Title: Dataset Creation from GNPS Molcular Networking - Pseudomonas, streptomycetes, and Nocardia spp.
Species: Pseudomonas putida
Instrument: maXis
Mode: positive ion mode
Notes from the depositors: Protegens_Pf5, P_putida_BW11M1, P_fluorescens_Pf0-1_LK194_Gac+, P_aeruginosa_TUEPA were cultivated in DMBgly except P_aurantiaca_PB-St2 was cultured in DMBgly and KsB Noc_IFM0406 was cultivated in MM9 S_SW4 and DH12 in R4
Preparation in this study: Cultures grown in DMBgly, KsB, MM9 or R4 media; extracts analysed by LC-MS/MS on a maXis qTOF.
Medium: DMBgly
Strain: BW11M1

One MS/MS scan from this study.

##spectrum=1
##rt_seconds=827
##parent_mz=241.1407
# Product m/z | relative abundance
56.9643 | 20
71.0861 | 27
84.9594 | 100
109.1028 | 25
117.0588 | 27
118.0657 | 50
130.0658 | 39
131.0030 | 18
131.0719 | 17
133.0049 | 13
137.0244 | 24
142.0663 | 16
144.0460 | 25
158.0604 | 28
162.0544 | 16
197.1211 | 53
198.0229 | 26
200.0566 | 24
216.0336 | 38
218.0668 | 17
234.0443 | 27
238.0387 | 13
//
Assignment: Low-mass fragments fit 71.0861 C5H11+. No formula scored well. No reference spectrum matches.
